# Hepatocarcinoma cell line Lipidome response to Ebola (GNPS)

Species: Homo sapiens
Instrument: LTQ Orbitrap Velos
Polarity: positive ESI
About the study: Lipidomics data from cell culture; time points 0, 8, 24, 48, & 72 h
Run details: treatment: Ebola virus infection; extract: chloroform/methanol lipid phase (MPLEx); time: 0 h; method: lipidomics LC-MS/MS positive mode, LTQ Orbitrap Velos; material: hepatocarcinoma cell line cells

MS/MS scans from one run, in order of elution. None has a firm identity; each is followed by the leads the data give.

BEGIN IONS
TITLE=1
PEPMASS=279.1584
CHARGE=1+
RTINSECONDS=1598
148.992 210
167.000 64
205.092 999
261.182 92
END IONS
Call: Tentative composition C16H23O4+. Some main peaks are unassigned, so the spectrum may be mixed.

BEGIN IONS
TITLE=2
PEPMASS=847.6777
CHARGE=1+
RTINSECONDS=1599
311.258 28 C19H35O3+
519.441 19 C33H59O4+
521.457 49 C33H61O4+
541.422 22 C33H58NaO4+
543.439 43
545.456 21
547.472 41 C35H63O4+
565.422 19
567.438 35
569.455 56
571.472 60 C37H63O4+
573.487 20
593.454 136
595.470 29
597.487 24
619.470 33 C39H64NaO4+
621.485 30
847.677 999 precursor
END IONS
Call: Likely formula C53H92O6 ([M+Na]+, ion C53H92NaO6+). Likely class: Glycerolipids.

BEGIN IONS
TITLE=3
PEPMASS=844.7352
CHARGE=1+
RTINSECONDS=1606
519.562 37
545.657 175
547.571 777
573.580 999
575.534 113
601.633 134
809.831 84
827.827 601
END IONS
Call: Tentative composition C53H98NO6+. A better scan would help confirm this.

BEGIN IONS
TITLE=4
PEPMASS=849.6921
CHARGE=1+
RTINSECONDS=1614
95.085 16 C7H11+
121.101 16 C9H13+
237.221 19 C16H29O+
545.457 23 C35H61O4+
547.472 99 C35H63O4+
548.476 17
567.439 36
569.454 116
570.458 24
573.488 134 C37H65O4+
574.491 24
575.503 15
595.470 175
596.474 32
597.485 15
621.485 13 C39H66NaO4+
623.502 15
849.694 999 precursor
END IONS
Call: Tentative composition C53H94NaO6+.

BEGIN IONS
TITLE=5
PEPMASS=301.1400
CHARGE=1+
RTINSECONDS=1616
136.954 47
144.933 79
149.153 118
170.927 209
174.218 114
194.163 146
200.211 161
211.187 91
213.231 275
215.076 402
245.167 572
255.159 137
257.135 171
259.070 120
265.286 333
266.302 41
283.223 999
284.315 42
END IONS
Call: The ion is C16H22NaO4+. This ion alone may not settle the call.

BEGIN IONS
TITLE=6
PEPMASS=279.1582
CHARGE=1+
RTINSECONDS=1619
149.023 999 C8H5O3+
279.158 54 precursor
END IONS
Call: Likely formula C16H22O4 ([M+H]+, ion C16H23O4+). Likely class: Benzene and substituted derivatives.
Chance of each structure for C16H22O4 [M+H]+: Diisobutyl phthalate, CC(C)COC(=O)c1ccccc1C(=O)OCC(C)C: 29%; Dibutyl phthalate, CCCCOC(=O)c1ccccc1C(=O)OCCCC: 7%; Octyl hydrogen phthalate, CCCCCCCCOC(=O)c1ccccc1C(=O)O: 7%; 2-Methyl butyl propyl phthalate, CCCOC(=O)c1ccccc1C(=O)OCC(C)CC: 3%; other: 54%

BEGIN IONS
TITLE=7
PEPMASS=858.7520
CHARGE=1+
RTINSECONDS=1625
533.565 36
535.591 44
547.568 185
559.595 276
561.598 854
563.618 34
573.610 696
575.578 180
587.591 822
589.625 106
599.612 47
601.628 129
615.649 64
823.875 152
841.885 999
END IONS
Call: Tentative composition C54H100NO6+.

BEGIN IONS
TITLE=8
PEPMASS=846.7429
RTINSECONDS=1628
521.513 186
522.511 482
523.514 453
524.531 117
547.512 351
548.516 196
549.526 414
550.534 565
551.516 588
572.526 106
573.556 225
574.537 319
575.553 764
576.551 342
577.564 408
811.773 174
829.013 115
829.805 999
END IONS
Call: Tentative composition C53H98NO6+. What was isolated is the M+2 isotope of that ion.

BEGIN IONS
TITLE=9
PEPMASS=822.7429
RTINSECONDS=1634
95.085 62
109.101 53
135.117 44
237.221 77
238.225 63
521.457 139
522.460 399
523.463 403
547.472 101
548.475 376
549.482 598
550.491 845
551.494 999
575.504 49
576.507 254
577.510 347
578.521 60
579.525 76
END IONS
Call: Tentative composition C51H98NO6+. What was isolated is the M+2 isotope of that ion.

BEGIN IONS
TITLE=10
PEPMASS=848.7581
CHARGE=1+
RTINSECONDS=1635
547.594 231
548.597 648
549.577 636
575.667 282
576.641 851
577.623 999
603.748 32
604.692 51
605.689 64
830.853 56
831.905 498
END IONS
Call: The ion is C53H100NO6+. What was isolated is the M+2 isotope of that ion.

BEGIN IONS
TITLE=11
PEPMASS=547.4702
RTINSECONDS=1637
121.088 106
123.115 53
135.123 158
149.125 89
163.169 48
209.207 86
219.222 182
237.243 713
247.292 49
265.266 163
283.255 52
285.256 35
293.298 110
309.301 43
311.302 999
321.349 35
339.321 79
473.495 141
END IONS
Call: The ion is C35H63O4+. A better scan would help confirm this. Some main peaks are unassigned, so the spectrum may be mixed.

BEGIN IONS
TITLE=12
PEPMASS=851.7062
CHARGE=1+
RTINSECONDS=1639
547.550 52
549.599 32
569.556 600
571.535 230
575.603 95
595.605 165
597.582 999 C38H77O4+
598.575 30
623.617 83
625.632 48
END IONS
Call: Likely formula C53H96O6 ([M+Na]+, ion C53H96NaO6+). Likely class: Glycerolipids. A better scan would help confirm this.

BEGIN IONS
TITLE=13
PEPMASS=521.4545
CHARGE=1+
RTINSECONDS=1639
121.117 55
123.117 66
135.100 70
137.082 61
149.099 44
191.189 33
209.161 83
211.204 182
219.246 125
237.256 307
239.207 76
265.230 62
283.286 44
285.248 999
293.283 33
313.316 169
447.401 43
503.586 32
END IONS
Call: Tentative composition C33H61O4+.

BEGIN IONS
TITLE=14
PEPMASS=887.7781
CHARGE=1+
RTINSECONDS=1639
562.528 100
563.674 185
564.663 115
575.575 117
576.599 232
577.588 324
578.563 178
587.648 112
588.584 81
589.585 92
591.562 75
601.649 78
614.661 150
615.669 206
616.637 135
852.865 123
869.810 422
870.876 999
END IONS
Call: Tentative composition C55H103N2O6+. This ion alone may not settle the call.

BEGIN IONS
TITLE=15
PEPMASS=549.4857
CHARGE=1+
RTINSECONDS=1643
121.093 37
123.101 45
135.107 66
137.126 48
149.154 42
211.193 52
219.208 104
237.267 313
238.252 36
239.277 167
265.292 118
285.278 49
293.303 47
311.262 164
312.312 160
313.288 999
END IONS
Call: The ion is C35H65O4+. A better scan would help confirm this. Some main peaks are unassigned, so the spectrum may be mixed.

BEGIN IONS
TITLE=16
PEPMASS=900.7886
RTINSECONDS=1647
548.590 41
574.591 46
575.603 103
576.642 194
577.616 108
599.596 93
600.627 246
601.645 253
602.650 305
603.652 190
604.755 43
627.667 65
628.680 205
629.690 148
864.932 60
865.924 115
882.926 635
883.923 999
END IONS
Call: Tentative composition C57H104NO6+. What was isolated is the M+2 isotope of that ion.

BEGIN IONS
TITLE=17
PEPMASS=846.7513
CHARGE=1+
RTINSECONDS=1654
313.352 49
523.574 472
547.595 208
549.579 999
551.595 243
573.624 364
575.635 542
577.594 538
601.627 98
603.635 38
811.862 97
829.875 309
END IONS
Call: Tentative composition C53H100NO6+.

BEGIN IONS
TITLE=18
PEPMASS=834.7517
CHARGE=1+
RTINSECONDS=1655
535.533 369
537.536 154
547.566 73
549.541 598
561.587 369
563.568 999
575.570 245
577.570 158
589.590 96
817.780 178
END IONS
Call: The ion is C52H100NO6+. A better scan would help confirm this.

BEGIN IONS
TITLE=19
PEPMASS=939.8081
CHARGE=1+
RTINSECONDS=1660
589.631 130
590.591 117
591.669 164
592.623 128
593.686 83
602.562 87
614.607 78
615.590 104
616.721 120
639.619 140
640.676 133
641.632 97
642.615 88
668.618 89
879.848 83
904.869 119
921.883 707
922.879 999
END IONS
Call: Tentative composition C59H107N2O6+. This ion alone may not settle the call. Some main peaks are unassigned, so the spectrum may be mixed.

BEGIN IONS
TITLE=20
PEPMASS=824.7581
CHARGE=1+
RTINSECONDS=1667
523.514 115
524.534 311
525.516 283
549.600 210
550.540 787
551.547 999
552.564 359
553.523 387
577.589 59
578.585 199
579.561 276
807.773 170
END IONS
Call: Tentative composition C51H100NO6+. What was isolated is the M+2 isotope of that ion.

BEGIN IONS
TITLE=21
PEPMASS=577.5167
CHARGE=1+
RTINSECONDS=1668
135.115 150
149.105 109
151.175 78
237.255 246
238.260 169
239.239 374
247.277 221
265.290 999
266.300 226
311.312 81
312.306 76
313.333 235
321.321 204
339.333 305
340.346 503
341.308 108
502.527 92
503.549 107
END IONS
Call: Tentative composition C37H69O4+.

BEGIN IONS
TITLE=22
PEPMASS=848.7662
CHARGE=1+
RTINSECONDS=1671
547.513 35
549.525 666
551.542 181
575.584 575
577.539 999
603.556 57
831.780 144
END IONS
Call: The ion is C53H102NO6+. A better scan would help confirm this.

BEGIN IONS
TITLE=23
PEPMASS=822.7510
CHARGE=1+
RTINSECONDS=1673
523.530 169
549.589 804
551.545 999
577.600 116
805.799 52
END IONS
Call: Tentative composition C51H100NO6+. A better scan would help confirm this.

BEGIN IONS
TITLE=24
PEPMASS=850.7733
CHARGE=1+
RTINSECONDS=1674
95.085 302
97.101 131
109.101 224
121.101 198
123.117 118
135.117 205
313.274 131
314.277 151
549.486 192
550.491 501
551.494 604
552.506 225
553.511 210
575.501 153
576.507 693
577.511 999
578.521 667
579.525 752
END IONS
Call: Tentative composition C53H102NO6+. What was isolated is the M+2 isotope of that ion.

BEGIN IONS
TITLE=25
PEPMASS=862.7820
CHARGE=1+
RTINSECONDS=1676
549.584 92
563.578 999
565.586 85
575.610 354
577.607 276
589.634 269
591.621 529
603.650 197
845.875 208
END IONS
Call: Tentative composition C54H104NO6+.
